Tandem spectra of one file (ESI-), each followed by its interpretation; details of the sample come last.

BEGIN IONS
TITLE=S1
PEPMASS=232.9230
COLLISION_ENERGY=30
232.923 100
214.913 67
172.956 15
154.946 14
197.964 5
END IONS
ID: Reads as inorganic or metal-containing ion. Retention 2.2 min.

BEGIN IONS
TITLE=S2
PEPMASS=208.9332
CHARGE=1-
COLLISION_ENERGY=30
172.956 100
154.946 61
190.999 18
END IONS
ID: Ion C7H4Cl3O-, likely [M-H]- of C7H5Cl3O; structure open. Retention 2.2 min.
Fragment ions: 172.956 C7H3Cl2O- loss of HCl

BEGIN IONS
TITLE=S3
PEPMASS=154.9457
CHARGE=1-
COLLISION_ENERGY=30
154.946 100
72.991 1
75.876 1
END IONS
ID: Best ion formula, uncertain: C7HCl2-. May be an in-source fragment. Retention 2.2 min.

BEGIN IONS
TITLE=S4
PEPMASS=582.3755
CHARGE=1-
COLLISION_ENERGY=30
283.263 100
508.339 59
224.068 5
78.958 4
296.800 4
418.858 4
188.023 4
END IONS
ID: A weak lead: LPC 18:0, C26H54NO7P, [M+CH3COO]-. Retention 2.2 min.
Fragment ions: 224.068 C7H15NO5P-; 283.263 C18H35O2-; 508.339 C25H51NO7P- loss of C3H6O2

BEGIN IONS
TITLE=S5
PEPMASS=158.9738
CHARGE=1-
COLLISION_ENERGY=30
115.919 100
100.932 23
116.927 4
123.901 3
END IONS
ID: Reads as inorganic or metal-containing ion. Retention 2.3 min.

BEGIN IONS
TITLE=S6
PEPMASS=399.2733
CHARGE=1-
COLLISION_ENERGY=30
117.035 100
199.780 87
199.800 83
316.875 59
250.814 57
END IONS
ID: Best ion formula, uncertain: C22H39O6-. Much of the strong signal is not assigned to this ion. Retention 2.3 min.

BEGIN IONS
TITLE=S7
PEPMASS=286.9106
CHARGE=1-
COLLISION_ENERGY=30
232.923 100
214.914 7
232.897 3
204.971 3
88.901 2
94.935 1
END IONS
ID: Reads as metal adduct ion. Retention 2.3 min.

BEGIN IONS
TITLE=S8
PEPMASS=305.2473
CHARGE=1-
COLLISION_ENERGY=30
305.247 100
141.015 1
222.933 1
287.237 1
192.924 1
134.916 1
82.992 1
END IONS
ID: The ion is C20H33O2-. May be an in-source fragment. Retention 2.3 min.

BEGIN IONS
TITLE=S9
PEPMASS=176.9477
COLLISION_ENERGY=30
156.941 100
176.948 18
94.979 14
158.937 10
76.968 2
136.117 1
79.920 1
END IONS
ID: Losses from the precursor: H2O to 158.937, HF to 156.941. Retention 2.3 min.

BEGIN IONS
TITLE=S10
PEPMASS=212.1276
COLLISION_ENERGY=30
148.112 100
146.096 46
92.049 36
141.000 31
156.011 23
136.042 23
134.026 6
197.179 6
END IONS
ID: Losses from the precursor: CH2O2 + H2O to 148.112. The spectrum may be mixed. Retention 2.3 min.

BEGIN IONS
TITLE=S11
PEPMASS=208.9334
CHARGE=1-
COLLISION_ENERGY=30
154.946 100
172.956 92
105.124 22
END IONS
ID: The ion is C7H4Cl3O-. A better scan would help confirm this. Retention 2.3 min.
Fragment ions: 172.956 C7H3Cl2O- loss of HCl

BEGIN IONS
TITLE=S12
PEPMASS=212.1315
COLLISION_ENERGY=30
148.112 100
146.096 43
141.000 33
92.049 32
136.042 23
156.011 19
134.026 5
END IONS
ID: No annotation. The spectrum may be mixed. Retention 2.3 min.

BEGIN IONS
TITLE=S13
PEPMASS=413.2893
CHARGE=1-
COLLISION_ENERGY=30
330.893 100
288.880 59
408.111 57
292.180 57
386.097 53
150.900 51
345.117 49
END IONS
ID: Best ion formula, uncertain: C23H41O6-. A better scan would help confirm this. Much of the strong signal is not assigned to this ion. Retention 2.3 min.

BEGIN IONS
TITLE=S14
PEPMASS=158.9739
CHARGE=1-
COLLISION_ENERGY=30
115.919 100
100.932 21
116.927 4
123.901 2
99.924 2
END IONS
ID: Reads as inorganic or metal-containing ion. Retention 2.3 min.

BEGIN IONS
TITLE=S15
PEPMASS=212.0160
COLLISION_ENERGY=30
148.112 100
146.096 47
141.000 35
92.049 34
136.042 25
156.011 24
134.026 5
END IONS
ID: No annotation. The spectrum may be mixed. Retention 2.3 min.

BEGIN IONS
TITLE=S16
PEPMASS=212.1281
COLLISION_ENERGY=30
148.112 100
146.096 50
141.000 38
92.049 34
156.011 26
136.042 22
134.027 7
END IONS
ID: Losses from the precursor: CH2O2 + H2O to 148.112. The spectrum may be mixed. Retention 2.3 min.

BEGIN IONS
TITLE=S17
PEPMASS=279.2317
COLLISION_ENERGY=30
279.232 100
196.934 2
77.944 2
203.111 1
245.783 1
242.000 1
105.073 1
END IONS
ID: Best ion formula, uncertain: C18H31O2-. Retention 2.3 min.

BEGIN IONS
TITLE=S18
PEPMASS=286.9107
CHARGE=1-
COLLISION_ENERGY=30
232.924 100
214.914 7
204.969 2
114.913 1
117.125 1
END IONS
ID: Reads as metal adduct ion. Retention 2.3 min.

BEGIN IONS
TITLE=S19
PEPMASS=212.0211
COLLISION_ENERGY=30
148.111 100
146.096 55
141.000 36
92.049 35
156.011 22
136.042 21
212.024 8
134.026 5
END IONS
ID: No confident match or formula. Retention 2.3 min.

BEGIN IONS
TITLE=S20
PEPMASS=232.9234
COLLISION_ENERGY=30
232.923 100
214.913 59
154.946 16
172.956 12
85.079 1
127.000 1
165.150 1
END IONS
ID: Reads as inorganic or metal-containing ion. Retention 2.3 min.

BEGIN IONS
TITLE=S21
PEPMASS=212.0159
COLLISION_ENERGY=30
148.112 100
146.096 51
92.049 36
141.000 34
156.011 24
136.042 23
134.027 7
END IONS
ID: Unassigned. The spectrum may be mixed. Retention 2.4 min.

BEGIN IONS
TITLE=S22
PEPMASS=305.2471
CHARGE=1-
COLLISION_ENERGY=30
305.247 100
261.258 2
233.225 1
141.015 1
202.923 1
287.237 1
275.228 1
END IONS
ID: Ion C20H33O2-, likely [M-H]- of C20H34O2; structure open. Class: Fatty Acyls. Retention 2.4 min.
Fragment ions: 233.225 C17H29- loss of C3H4O2; 261.258 C19H33- loss of CO2; 287.237 C20H31O- loss of H2O; 305.247 precursor

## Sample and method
Organism: Homo sapiens
MS platform: Thermo Q Exactive Plus Orbitrap
Sample: time: time point 9; material: jejunum lumen supernatant; method: CSH, negative mode; factor: Time point 9
Project: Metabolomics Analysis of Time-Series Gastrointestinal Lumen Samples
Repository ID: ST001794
